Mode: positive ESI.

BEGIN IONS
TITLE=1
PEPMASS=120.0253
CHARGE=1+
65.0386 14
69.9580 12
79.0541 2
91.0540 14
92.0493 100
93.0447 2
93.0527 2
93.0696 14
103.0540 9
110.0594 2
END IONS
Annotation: Formula: undetermined. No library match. Retention 9.2 min.

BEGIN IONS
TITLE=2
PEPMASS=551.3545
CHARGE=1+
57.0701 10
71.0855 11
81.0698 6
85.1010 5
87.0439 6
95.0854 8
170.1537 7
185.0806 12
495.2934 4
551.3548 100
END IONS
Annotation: Likely formula C29H52O8 ([M+Na]+, ion C29H52NaO8+). This scan alone may not settle the call. (p = 0.90). Retention 9.0 min.
Peaks: 57.0701 = C4H9+; 71.0855 = C5H11+; 81.0698 = C6H9+; 85.1010 = C6H13+; 87.0439 = C4H7O2+; 95.0854 = C7H11+; 185.0806 = C9H13O4+; 495.2934 = C25H44NaO8+ loss of C4H8; 551.3548 = C29H52NaO8+ (precursor)
Possible structures for C29H52O8 [M+Na]+ (probability): CCCCCCC(C)(C)c1ccc(OCCOCCOCCOCCOCCOCCOCCO)cc1: 14%; none of these: 86%

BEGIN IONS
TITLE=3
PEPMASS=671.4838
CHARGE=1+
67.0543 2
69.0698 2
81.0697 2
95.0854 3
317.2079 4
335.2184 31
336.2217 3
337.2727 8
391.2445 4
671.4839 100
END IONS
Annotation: Ion formula probably C39H68NaO7+. Retention 9.2 min.
Peaks: 67.0543 = C5H7+; 69.0698 = C5H9+; 81.0697 = C6H9+; 95.0854 = C7H11+; 317.2079 = C18H30NaO3+; 335.2184 = C18H32NaO4+; 337.2727 = C21H37O3+; 391.2445 = C21H36NaO5+; 671.4839 = C39H68NaO7+ (precursor)

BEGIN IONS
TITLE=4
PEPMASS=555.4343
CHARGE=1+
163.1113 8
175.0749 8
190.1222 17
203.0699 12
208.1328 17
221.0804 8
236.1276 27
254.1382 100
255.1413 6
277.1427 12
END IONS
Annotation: Ion formula probably C31H59N2O6+. (p = 0.57). Retention 9.2 min.
Peaks: 163.1113 = C11H15O+; 175.0749 = C11H11O2+; 190.1222 = C12H16NO+; 203.0699 = C12H11O3+; 208.1328 = C12H18NO2+; 221.0804 = C12H13O4+; 236.1276 = C13H18NO3+; 254.1382 = C13H20NO4+; 277.1427 = C16H21O4+

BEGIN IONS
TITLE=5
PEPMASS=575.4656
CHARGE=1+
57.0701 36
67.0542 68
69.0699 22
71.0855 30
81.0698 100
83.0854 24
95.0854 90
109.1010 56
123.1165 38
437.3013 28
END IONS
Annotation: Ion formula probably C36H63O5+. Retention 9.3 min.
Peaks: 57.0701 = C4H9+; 67.0542 = C5H7+; 69.0699 = C5H9+; 71.0855 = C5H11+; 81.0698 = C6H9+; 83.0854 = C6H11+; 95.0854 = C7H11+; 109.1010 = C8H13+; 123.1165 = C9H15+

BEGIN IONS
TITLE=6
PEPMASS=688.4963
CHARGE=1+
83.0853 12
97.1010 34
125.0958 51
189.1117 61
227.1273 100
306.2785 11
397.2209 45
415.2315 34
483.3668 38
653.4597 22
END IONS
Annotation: Ion formula probably C37H70NO10+. Retention 9.1 min.
Peaks: 83.0853 = C6H11+; 97.1010 = C7H13+; 125.0958 = C8H13O+; 189.1117 = C9H17O4+; 227.1273 = C12H19O4+; 306.2785 = C20H36NO+; 415.2315 = C21H35O8+; 483.3668 = C28H51O6+; 653.4597 = C37H65O9+ loss of H2O + NH3

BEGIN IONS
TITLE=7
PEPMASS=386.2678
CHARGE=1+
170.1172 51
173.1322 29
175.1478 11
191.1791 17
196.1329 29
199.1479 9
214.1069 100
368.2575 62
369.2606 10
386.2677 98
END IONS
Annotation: Likely formula C24H35NO3 ([M+H]+, ion C24H36NO3+). (p = 0.92). Retention 9.0 min.
Peaks: 170.1172 = C9H16NO2+; 173.1322 = C13H17+; 175.1478 = C13H19+; 191.1791 = C14H23+ loss of C10H13NO3; 196.1329 = C11H18NO2+ loss of C13H18O; 199.1479 = C15H19+ loss of C9H17NO3; 368.2575 = C24H34NO2+ loss of H2O; 386.2677 = C24H36NO3+ (precursor)

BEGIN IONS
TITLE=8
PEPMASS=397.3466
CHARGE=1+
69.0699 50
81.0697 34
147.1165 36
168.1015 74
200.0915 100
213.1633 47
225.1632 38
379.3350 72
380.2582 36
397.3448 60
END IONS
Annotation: Composition C28H45O+; not identified further. (p = 1.00). Retention 9.1 min.
Peaks: 69.0699 = C5H9+; 81.0697 = C6H9+; 147.1165 = C11H15+; 213.1633 = C16H21+ loss of C12H24O; 225.1632 = C17H21+ loss of C11H24O; 379.3350 = C28H43+ loss of H2O; 397.3448 = C28H45O+ (precursor)

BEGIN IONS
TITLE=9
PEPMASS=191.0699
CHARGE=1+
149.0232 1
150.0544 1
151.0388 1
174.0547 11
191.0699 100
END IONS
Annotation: Likely calcium adduct ion: CaC5H15N2O3+. This scan alone may not settle the call. (p = 0.73). Retention 9.1 min.

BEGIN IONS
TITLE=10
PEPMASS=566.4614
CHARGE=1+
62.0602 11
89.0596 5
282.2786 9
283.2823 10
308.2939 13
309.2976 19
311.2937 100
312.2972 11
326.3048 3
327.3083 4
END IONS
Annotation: Likely formula C30H60O8 ([M+NH4]+, ion C30H64NO8+). This scan alone may not settle the call. (p = 0.89). Retention 9.1 min.
Peaks: 282.2786 = C18H36NO+; 308.2939 = C20H38NO+; 311.2937 = C20H39O2+
Possible structures for C30H60O8 [M+NH4]+ (probability): CCCCCCCCCCCCCCCCCC(=O)OCCOCCOCCOCCOCCOCCO: 47%; none of these: 53%

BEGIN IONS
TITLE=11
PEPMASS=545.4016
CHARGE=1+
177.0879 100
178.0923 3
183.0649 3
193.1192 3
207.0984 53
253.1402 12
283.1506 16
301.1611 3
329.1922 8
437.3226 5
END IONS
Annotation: Formula: undetermined. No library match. Retention 8.9 min.

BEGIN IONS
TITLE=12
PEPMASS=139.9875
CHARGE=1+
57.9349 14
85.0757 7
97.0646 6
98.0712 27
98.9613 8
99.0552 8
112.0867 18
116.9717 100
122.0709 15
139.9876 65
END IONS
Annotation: Reads as inorganic or metal-containing ion. This scan alone may not settle the call. (p = 0.78). Retention 9.3 min.

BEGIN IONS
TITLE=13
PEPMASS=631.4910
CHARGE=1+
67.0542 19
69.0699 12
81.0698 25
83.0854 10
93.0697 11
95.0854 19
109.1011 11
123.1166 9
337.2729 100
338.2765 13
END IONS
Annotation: Ion formula probably C39H67O6+. Retention 9.2 min.
Peaks: 67.0542 = C5H7+; 69.0699 = C5H9+; 81.0698 = C6H9+; 83.0854 = C6H11+; 93.0697 = C7H9+; 95.0854 = C7H11+; 109.1011 = C8H13+; 123.1166 = C9H15+; 337.2729 = C21H37O3+

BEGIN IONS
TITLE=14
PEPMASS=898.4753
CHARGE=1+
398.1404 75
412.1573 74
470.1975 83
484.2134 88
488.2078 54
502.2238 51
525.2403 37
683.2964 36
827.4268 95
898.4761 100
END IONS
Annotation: Formula: undetermined. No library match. Retention 9.2 min.

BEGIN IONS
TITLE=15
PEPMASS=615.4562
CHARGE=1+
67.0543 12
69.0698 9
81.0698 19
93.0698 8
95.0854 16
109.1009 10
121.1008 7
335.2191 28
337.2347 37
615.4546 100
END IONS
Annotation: Low-mass fragments fit 121.1008 C9H13+, 109.1009 C8H13+, 95.0854 C7H11+, 93.0698 C7H9+, 81.0698 C6H9+, 69.0698 C5H9+, 67.0543 C5H7+. Formula: undetermined. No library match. Retention 8.9 min.

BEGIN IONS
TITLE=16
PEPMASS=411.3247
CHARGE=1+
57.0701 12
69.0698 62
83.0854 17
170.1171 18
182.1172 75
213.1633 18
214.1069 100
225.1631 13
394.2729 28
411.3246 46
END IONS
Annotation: Composition C28H43O2+; not identified further. This scan alone may not settle the call. Much of the strong signal is not assigned to this ion. Retention 8.9 min.

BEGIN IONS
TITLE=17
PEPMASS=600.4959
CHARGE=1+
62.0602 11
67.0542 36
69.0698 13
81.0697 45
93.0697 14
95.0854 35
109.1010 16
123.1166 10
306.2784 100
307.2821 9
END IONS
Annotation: Composition C38H66NO4+; not identified further. This scan alone may not settle the call. (p = 0.93). Retention 9.0 min.
Peaks: 62.0602 = C2H8NO+; 67.0542 = C5H7+; 69.0698 = C5H9+; 81.0697 = C6H9+; 93.0697 = C7H9+; 95.0854 = C7H11+; 109.1010 = C8H13+; 123.1166 = C9H15+; 306.2784 = C20H36NO+

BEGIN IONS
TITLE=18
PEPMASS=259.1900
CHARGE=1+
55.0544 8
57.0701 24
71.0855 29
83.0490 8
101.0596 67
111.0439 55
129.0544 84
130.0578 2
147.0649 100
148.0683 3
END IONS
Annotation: Likely Mono(2-ethylhexyl) adipate, CCCCC(CC)COC(=O)CCCCC(=O)O or a close isomer (C14H26O4, [M+H]+). (p = 0.83). Retention 9.3 min.
Peaks: 55.0544 = C4H7+; 57.0701 = C4H9+; 71.0855 = C5H11+ loss of C9H16O4; 83.0490 = C5H7O+ loss of C9H20O3; 101.0596 = C5H9O2+ loss of C9H18O2; 111.0439 = C6H7O2+ loss of C8H20O2; 129.0544 = C6H9O3+ loss of C8H18O; 147.0649 = C6H11O4+ loss of C8H16
Possible structures for C14H26O4 [M+H]+ (probability): Mono(2-ethylhexyl) adipate, CCCCC(CC)COC(=O)CCCCC(=O)O: 40%; Diisobutyl adipate, CC(C)COC(=O)CCCCC(=O)OCC(C)C: 4%; none of these: 56%

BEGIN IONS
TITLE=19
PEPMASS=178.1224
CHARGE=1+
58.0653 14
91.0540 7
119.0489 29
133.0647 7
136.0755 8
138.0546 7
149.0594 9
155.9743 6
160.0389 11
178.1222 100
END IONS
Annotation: Ion formula probably C11H16NO+. (p = 0.81). Retention 8.9 min.
Peaks: 58.0653 = C3H8N+ loss of C8H8O; 91.0540 = C7H7+ loss of C4H9NO; 119.0489 = C8H7O+ loss of C3H9N; 133.0647 = C9H9O+ loss of C2H7N; 136.0755 = C8H10NO+ loss of C3H6; 178.1222 = C11H16NO+ (precursor)

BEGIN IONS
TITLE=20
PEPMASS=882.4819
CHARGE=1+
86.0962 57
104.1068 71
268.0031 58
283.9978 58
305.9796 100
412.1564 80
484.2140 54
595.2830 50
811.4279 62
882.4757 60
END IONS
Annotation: Low-mass fragments fit 104.1068 C5H14NO+, 86.0962 C5H12N+. Possible markers: 104.1068 (choline). Formula: undetermined. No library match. Retention 8.9 min.

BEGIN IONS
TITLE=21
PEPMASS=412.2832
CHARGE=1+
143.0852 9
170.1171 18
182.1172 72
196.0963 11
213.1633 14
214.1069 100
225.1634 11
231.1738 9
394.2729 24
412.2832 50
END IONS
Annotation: Composition C26H38NO3+; not identified further. (p = 0.99). Retention 9.2 min.
Peaks: 143.0852 = C11H11+; 170.1171 = C9H16NO2+; 182.1172 = C10H16NO2+; 196.0963 = C10H14NO3+; 213.1633 = C16H21+ loss of C10H17NO3; 225.1634 = C17H21+ loss of C9H17NO3; 231.1738 = C16H23O+ loss of C10H15NO2; 394.2729 = C26H36NO2+ loss of H2O; 412.2832 = C26H38NO3+ (precursor)

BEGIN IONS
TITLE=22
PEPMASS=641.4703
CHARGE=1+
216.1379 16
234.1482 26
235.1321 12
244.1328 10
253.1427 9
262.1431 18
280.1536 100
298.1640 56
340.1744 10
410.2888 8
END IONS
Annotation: Ion formula probably C35H65N2O8+. (p = 0.67). Retention 9.2 min.
Peaks: 216.1379 = C14H18NO+; 234.1482 = C14H20NO2+; 235.1321 = C14H19O3+; 244.1328 = C15H18NO2+; 253.1427 = C14H21O4+; 262.1431 = C15H20NO3+; 280.1536 = C15H22NO4+; 298.1640 = C15H24NO5+; 340.1744 = C17H26NO6+; 410.2888 = C23H40NO5+

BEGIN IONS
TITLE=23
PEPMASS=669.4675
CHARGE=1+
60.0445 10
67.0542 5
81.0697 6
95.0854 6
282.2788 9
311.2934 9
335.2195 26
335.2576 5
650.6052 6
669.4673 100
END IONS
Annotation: Ion formula probably C39H66NaO7+. Retention 8.9 min.
Peaks: 67.0542 = C5H7+; 81.0697 = C6H9+; 95.0854 = C7H11+; 311.2934 = C20H39O2+; 335.2195 = C18H32NaO4+; 335.2576 = C21H35O3+; 669.4673 = C39H66NaO7+ (precursor)

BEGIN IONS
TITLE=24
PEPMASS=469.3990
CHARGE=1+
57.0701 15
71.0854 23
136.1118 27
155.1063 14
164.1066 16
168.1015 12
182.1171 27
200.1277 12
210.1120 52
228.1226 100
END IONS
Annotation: Formula candidates: C27H53N2O4+, score 0.83. Top candidate: [M+H]+ of C27H52N2O4. Under C27H53N2O4+: fragment formulas: 228.1226 C11H18NO4+, 210.1120 C11H16NO3+, 200.1277 C10H18NO3+, 182.1171 C10H16NO2+, 168.1015 C9H14NO2+, 164.1066 C10H14NO+, 155.1063 C9H15O2+, 136.1118 C9H14N+, 71.0854 C5H11+, 57.0701 C4H9+. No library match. Retention 9.3 min.

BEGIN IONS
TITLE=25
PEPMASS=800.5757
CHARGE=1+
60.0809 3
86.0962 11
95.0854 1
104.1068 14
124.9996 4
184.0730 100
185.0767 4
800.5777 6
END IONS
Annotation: Ion formula probably C44H83NO9P+. (p = 0.88). Retention 8.9 min.
Peaks: 86.0962 = C5H12N+; 104.1068 = C5H14NO+; 184.0730 = C5H15NO4P+; 800.5777 = C44H83NO9P+ (precursor)

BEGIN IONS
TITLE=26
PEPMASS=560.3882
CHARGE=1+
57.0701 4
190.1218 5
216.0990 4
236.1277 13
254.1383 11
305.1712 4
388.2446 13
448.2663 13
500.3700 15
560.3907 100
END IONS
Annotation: Low-mass fragments fit 57.0701 C4H9+. Formula: undetermined. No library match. Retention 9.2 min.

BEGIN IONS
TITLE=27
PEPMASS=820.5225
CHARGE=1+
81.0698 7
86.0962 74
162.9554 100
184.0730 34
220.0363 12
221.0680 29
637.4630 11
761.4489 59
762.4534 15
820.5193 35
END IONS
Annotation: Precursor loses C3H9N to 761.4489. Low-mass fragments fit 86.0962 C5H12N+, 81.0698 C6H9+. Formula: undetermined. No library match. Retention 9.1 min.

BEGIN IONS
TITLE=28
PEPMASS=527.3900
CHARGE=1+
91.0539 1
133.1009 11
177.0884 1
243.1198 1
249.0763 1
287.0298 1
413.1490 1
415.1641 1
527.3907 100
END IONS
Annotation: Likely formula C28H56O7 ([M+Na]+, ion C28H56NaO7+). (p = 0.84). Retention 9.1 min.
Peaks: 91.0539 = C7H7+; 133.1009 = C10H13+; 243.1198 = C10H20NaO5+; 527.3907 = C28H56NaO7+ (precursor)
Possible structures for C28H56O7 [M+Na]+ (probability): CCCCCCCCCCCCCCCCCC(=O)OCCOCCOCCOCCOCCO: 19%; CCCCCCCCCCCCCCCC(=O)OCCOCCOCCOCCOCCOCC: 9%; none of these: 72%

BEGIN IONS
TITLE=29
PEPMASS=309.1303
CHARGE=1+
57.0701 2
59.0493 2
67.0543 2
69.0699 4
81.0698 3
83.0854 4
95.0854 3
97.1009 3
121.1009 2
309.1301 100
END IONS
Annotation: Likely formula C14H22O6 ([M+Na]+, ion C14H22NaO6+). (p = 0.74). Retention 9.0 min.
Peaks: 57.0701 = C4H9+; 59.0493 = C3H7O+; 67.0543 = C5H7+; 69.0699 = C5H9+; 81.0698 = C6H9+; 83.0854 = C6H11+; 95.0854 = C7H11+; 97.1009 = C7H13+; 121.1009 = C9H13+ loss of C5H9NaO6; 309.1301 = C14H22NaO6+ (precursor)

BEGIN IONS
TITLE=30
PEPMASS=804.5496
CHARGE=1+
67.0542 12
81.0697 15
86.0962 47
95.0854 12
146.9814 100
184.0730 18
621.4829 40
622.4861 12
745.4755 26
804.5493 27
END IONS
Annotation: Tentatively the lipid PC 36:4 (C44H80NO8P, [M+Na]+). (p = 0.60). Retention 8.9 min.
Peaks: 67.0542 = C5H7+; 81.0697 = C6H9+; 86.0962 = C5H12N+; 95.0854 = C7H11+; 146.9814 = C2H5NaO4P+; 745.4755 = C41H71NaO8P+ loss of C3H9N; 804.5493 = C44H80NNaO8P+ (precursor)

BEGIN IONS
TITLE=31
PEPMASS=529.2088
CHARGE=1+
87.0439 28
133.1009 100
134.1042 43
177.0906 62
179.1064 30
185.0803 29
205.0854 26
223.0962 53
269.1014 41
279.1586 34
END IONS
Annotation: Formula candidates: C32H30N2NaO4+, score 0.70; C28H34ClN2O6+, score 0.11. Top candidate: [M+Na]+ of C32H30N2O4. Under C32H30N2NaO4+: assigned ions: 279.1586 C16H23O4+, 223.0962 C12H15O4+, 205.0854 C12H13O3+, 185.0803 C9H13O4+, 179.1064 C11H15O2+, 177.0906 C11H13O2+, 133.1009 C10H13+, 87.0439 C4H7O2+. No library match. Retention 8.9 min.

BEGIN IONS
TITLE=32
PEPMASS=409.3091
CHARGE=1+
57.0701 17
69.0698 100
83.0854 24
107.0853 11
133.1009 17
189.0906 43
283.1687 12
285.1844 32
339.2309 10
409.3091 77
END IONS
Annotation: Likely formula C28H40O2 ([M+H]+, ion C28H41O2+). (p = 0.82). Retention 9.0 min.
Peaks: 57.0701 = C4H9+; 69.0698 = C5H9+; 83.0854 = C6H11+; 107.0853 = C8H11+; 133.1009 = C10H13+; 189.0906 = C12H13O2+; 283.1687 = C19H23O2+ loss of C9H18; 285.1844 = C19H25O2+ loss of C9H16; 339.2309 = C23H31O2+ loss of C5H10; 409.3091 = C28H41O2+ (precursor)
Possible structures for C28H40O2 [M+H]+ (probability): ganodesterone, CC(C)C(C)C=CC(C)C1CCC2C3=CC(=O)C4=CC(=O)CCC4(C)C3CCC21C: 14%; CC(C)C(C)C=CC(C)C1CCC2C3=C(CCC21C)C1(C)CCC(=O)CC1=CC3=O (in silico): 10%; none of these: 76%

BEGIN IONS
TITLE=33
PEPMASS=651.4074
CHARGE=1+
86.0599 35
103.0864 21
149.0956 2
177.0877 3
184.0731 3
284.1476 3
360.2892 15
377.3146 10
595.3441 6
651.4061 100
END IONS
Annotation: Precursor loses C4H8 to 595.3441. Low-mass fragments fit 149.0956 C10H13O+, 103.0864 C4H11N2O+, 86.0599 C4H8NO+. Formula: undetermined. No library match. Retention 9.2 min.

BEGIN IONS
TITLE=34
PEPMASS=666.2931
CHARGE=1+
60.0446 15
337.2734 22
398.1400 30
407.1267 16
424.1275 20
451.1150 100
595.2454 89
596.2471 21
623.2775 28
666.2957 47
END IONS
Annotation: Formula candidates: C29H48NO16+, score 0.55. Under C29H48NO16+: assigned ions: 424.1275 C12H26NO15+, 337.2734 C21H37O3+, 60.0446 C2H6NO+. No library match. Retention 9.1 min.

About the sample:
Organism or sample type: Alternaria
Instrument: Q Exactive
This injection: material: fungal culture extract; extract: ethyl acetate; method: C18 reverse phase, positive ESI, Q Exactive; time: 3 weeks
Dataset: Chemical and Genetic Fungal Diversity
